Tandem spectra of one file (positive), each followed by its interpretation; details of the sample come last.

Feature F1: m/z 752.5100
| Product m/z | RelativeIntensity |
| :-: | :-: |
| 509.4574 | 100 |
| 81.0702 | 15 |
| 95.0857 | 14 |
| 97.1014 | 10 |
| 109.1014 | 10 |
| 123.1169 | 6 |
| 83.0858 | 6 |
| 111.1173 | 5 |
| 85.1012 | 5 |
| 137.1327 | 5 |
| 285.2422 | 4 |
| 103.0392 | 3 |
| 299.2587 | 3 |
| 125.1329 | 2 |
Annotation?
Ranked ion formulas (unconfirmed): C45H70NO8+, score 0.75. Top candidate: [M+H]+ of C45H69NO8. Assuming C45H70NO8+: peaks explained: 509.4574 C32H61O4+, 285.2422 C17H33O3+, 137.1327 C10H17+, 123.1169 C9H15+, 111.1173 C8H15+, 109.1014 C8H13+, 97.1014 C7H13+, 95.0857 C7H11+, 85.1012 C6H13+, 83.0858 C6H11+, 81.0702 C6H9+. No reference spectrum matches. tR 5.6 min.

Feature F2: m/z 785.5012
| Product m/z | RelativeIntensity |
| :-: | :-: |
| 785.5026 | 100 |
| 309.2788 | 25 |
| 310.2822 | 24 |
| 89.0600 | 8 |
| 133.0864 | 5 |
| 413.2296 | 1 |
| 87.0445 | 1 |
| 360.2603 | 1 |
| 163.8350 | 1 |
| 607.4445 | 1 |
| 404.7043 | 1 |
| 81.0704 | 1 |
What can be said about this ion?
Low-mass fragments fit 133.0864 C6H13O3+, 89.0600 C4H9O2+, 87.0445 C4H7O2+. Formula: undetermined. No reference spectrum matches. tR 5.7 min.

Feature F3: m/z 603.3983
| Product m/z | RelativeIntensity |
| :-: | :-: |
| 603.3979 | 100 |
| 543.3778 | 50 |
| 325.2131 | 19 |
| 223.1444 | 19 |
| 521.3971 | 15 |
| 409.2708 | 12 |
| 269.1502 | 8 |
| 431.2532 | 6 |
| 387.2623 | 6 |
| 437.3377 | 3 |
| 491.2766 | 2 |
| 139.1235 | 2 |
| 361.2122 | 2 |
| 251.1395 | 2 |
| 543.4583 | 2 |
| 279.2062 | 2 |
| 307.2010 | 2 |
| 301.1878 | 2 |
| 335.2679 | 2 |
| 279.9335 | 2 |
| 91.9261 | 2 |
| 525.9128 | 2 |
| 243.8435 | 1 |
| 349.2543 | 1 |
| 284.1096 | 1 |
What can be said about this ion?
Tentative composition C32H56N2NaO7+. Confidence 0.66. tR 5.7 min.
Assigned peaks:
603.3979 precursor
543.3778 C30H52N2NaO5+ loss of C2H4O2
521.3971 C30H53N2O5+ loss of C2H3NaO2
437.3377 C25H45N2O4+
431.2532 C22H36N2NaO5+
387.2623 C21H36N2NaO3+
361.2122 C20H29N2O4+
325.2131 C17H29N2O4+
269.1502 C13H21N2O4+
251.1395 C13H19N2O3+
223.1444 C12H19N2O2+
139.1235 C8H15N2+

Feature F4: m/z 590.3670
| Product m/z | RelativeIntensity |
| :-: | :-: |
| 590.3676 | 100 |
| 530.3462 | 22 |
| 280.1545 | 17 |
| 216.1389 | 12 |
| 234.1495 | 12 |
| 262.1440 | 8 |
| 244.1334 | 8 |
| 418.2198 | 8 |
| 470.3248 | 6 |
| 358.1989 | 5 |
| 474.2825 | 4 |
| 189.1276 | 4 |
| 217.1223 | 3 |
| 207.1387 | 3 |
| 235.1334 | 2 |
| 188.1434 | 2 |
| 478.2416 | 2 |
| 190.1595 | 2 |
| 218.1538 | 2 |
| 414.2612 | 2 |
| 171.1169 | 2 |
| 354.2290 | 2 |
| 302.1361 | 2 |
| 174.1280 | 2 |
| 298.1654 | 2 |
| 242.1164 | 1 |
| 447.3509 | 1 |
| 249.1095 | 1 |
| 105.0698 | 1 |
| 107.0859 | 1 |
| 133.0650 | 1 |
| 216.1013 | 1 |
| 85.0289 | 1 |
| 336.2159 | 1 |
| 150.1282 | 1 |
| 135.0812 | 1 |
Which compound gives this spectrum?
Mass differences fit C2H4O2 to 530.3462. Ranked ion formulas (unconfirmed): C26H57NO11P+, score 0.72; C31H53NNaO8+, score 0.28. Top candidate: [M+H]+ of C26H56NO11P. Assuming C26H57NO11P+: assigned ions: 530.3462 C24H53NO9P+, 478.2416 C18H41NO11P+, 474.2825 C20H45NO9P+, 470.3248 C22H49NO7P+, 418.2198 C16H37NO9P+, 414.2612 C18H41NO7P+, 358.1989 C14H33NO7P+, 302.1361 C10H25NO7P+, 298.1654 C15H24NO5+, 280.1545 C15H22NO4+, 262.1440 C15H20NO3+, 244.1334 C15H18NO2+, 242.1164 C8H21NO5P+, 235.1334 C14H19O3+, 234.1495 C14H20NO2+, 218.1538 C14H20NO+, 217.1223 C14H17O2+, 216.1389 C14H18NO+, 207.1387 C13H19O2+, 190.1595 C13H20N+, 189.1276 C13H17O+, 188.1434 C13H18N+, 174.1280 C12H16N+, 171.1169 C13H15+. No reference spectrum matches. tR 5.6 min.

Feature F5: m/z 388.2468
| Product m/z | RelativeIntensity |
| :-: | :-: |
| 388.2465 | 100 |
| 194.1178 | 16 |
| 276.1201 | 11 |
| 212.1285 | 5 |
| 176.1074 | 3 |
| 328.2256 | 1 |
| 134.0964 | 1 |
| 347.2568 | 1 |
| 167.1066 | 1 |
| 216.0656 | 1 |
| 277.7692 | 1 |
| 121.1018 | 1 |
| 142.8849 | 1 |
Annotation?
Low-mass fragments fit 134.0964 C9H12N+, 121.1018 C9H13+. Formula: undetermined. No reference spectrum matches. tR 5.5 min.

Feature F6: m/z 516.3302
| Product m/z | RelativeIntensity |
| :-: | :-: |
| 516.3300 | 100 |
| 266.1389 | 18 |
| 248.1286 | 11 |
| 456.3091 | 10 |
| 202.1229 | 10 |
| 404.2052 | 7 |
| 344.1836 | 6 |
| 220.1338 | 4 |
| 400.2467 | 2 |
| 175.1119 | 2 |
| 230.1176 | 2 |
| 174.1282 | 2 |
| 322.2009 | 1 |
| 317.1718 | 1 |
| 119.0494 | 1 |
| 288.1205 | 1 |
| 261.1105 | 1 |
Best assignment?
Mass differences fit C2H4O2 to 456.3091. Low-mass fragments fit 174.1282 C12H16N+. Ranked ion formulas (unconfirmed): C23H51NO9P+, score 0.36; C28H47NNaO6+, score 0.18. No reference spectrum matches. tR 5.7 min.

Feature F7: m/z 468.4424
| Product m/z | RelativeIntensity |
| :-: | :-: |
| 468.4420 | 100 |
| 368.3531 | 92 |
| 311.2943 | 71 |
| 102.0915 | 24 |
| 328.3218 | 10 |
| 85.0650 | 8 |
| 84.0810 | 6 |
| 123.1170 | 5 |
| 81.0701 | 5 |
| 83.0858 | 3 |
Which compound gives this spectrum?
[M+H]+ of C29H57NO3; probably CCCCCCCCCCCCCCCCCC(=O)OCCN1C(C)(C)CC(O)CC1(C)C or a near isomer. Confidence 0.71. tR 5.7 min.
Candidates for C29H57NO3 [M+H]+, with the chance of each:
CCCCCCCCCCCCCCCCCC(=O)OCCN1C(C)(C)CC(O)CC1(C)C 0.71
something else 0.29
Assigned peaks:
468.4420 precursor
368.3531 C23H46NO2+
328.3218 C20H42NO2+
311.2943 C20H39O2+
123.1170 C9H15+
102.0915 C5H12NO+
85.0650 C5H9O+
84.0810 C5H10N+
81.0701 C6H9+

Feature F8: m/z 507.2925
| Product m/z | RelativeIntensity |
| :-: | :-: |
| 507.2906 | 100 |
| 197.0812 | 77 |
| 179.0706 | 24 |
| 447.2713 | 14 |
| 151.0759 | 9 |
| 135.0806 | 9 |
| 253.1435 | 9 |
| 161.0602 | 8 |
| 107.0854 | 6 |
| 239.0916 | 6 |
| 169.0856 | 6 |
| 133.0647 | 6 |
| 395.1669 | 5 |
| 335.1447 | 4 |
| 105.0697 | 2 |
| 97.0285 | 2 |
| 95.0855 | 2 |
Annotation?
Mass differences fit C2H4O2 to 447.2713. Low-mass fragments fit 151.0759 C9H11O2+, 135.0806 C9H11O+, 107.0854 C8H11+. Formula: undetermined. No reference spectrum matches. tR 5.6 min.

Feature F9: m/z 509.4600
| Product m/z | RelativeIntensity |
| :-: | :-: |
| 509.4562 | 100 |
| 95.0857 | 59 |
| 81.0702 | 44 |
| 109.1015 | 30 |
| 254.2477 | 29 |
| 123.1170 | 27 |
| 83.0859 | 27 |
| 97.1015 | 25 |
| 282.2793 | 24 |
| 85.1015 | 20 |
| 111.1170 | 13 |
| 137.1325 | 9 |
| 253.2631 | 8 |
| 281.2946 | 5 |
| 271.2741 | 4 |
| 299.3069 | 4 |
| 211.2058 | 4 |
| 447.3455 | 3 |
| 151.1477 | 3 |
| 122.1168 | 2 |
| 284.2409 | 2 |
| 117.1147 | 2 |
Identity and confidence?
Low-mass fragments fit 137.1325 C10H17+, 123.1170 C9H15+, 111.1170 C8H15+, 109.1015 C8H13+, 97.1015 C7H13+, 95.0857 C7H11+, 85.1015 C6H13+, 83.0859 C6H11+, 81.0702 C6H9+. Formula: undetermined. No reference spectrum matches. tR 5.6 min.

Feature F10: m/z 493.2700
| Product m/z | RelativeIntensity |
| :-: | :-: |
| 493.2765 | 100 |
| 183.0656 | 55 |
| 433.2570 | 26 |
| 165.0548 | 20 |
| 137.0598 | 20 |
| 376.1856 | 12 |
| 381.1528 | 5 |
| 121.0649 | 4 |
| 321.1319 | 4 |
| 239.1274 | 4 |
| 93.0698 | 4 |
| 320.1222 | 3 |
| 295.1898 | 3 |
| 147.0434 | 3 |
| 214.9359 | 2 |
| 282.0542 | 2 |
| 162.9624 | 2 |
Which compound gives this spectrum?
Low-mass fragments fit 121.0649 C8H9O+, 93.0698 C7H9+. Formula: undetermined. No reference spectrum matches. tR 5.6 min.

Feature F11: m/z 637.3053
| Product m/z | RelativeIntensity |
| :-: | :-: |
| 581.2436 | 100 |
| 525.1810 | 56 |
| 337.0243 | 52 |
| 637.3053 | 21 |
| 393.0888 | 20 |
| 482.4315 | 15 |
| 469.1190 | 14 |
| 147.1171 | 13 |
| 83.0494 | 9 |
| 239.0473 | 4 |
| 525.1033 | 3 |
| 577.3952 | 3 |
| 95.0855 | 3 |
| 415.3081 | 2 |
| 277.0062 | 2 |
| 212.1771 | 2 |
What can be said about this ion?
[M+H]+ of C33H50O8P2; best candidate, uncertain: CC(C)(C)c1ccc(OP2(=O)OCC3(CO2)COP(=O)(Oc2ccc(C(C)(C)C)cc2C(C)(C)C)OC3)c(C(C)(C)C)c1. Confidence 0.64. tR 5.6 min.
Candidates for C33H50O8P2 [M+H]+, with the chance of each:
CC(C)(C)c1ccc(OP2(=O)OCC3(CO2)COP(=O)(Oc2ccc(C(C)(C)C)cc2C(C)(C)C)OC3)c(C(C)(C)C)c1 0.64
something else 0.36
Assigned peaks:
637.3053 precursor
581.2436 C29H43O8P2+ loss of C4H8
525.1810 C25H35O8P2+
469.1190 C21H27O8P2+
337.0243 C11H15O8P2+
239.0473 C11H12O4P+
147.1171 C11H15+
83.0494 C5H7O+

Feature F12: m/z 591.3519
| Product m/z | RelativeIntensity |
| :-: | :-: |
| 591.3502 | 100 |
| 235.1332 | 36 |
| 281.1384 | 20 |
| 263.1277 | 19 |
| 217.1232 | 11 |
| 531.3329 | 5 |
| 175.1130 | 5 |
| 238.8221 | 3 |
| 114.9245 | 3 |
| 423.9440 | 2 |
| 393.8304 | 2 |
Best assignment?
Ranked ion formulas (unconfirmed): C33H51O9+, score 0.12. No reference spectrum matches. tR 5.7 min.

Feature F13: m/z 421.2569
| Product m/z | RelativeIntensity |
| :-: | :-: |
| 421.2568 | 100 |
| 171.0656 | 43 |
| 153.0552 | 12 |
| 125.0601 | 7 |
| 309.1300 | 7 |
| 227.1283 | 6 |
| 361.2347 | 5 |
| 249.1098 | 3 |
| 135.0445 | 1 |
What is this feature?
Ion C22H38NaO6+, likely [M+Na]+ of C22H38O6; structure open. Confidence 0.77. tR 5.7 min.
Assigned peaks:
421.2568 precursor
361.2347 C20H34NaO4+ loss of C2H4O2
249.1098 C12H18NaO4+
227.1283 C12H19O4+
171.0656 C8H11O4+
153.0552 C8H9O3+
125.0601 C7H9O2+

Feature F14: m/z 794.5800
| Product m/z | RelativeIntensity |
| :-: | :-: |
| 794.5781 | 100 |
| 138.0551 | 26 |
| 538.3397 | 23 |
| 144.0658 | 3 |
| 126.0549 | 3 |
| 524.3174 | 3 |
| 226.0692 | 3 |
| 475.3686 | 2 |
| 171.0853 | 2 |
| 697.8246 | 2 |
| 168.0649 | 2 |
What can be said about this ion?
Low-mass fragments fit 144.0658 C6H10NO3+, 138.0551 C7H8NO2+, 126.0549 C6H8NO2+. Formula: undetermined. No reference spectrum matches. tR 5.7 min.

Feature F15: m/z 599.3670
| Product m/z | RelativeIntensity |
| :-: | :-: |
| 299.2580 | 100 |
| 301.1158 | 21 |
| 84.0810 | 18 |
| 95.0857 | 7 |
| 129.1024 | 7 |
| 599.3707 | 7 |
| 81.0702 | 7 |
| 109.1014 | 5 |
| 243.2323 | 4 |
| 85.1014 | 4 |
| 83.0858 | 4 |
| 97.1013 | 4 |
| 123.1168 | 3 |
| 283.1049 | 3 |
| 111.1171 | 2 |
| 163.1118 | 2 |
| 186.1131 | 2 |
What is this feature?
Low-mass fragments fit 129.1024 C6H13N2O+, 95.0857 C7H11+, 84.0810 C5H10N+, 81.0702 C6H9+. Formula: undetermined. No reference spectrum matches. tR 5.6 min.

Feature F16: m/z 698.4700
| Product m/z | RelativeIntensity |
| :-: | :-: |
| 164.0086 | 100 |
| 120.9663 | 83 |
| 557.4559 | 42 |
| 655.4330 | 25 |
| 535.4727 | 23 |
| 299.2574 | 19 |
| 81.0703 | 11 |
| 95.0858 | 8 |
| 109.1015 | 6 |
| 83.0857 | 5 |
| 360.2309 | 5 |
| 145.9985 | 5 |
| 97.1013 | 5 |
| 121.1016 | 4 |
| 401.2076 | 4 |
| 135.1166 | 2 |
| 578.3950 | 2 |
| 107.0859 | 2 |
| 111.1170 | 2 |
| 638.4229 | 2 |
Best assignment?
Low-mass fragments fit 109.1015 C8H13+, 95.0858 C7H11+, 83.0857 C6H11+, 81.0703 C6H9+. Formula: undetermined. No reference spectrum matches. tR 5.6 min.

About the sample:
Organism: Bacillus subtilis
Mass spectrometer: Q Exactive
Run details: medium: LB
Study: Bacilus subtilis fungus interaction II
